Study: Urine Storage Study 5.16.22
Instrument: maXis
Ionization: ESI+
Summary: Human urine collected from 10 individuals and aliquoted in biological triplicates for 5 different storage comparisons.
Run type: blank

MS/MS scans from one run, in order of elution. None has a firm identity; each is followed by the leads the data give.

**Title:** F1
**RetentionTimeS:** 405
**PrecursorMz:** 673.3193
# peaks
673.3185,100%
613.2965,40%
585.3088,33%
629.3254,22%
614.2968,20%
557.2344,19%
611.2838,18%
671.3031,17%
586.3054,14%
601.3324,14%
Best ion formula, uncertain: C34H50NaO12+. Confidence 0.83.
Fragment ions: 557.2344: C28H38NaO10+ | 585.3088: C33H45O9+ | 613.2965: C32H46NaO10+ | 629.3254: C33H50NaO10+ | 673.3185: C34H50NaO12+ (precursor)

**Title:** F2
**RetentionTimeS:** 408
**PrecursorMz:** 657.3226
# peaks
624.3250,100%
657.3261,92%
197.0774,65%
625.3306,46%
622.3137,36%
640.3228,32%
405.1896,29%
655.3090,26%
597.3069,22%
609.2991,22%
Unassigned.

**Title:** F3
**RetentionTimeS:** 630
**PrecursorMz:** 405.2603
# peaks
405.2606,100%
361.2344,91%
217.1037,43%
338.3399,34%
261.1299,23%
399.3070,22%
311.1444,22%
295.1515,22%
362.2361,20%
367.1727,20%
Ion formula C22H38NaO5+; adduct and structure open. This ion alone may not settle the call. Some main peaks are unassigned, so the spectrum may be mixed.

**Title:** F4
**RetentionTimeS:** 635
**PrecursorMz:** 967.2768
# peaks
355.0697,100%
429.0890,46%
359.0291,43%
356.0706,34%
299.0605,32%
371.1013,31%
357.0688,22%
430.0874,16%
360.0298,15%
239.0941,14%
Likely siloxane background ion. Confidence 0.95.

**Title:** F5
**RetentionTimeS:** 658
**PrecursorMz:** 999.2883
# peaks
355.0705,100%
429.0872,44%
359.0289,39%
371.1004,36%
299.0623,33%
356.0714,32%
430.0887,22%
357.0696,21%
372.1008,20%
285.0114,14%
Likely siloxane background ion. Confidence 0.95.

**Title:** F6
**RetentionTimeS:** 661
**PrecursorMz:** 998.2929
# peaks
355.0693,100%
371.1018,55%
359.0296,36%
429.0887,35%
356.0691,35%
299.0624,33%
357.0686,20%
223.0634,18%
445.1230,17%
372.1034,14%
Likely siloxane background ion. Confidence 0.95.

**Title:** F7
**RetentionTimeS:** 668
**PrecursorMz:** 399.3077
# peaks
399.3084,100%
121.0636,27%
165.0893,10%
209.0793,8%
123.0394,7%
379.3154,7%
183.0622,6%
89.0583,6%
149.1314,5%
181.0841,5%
Small ions: 89.0583 C4H9O2+.
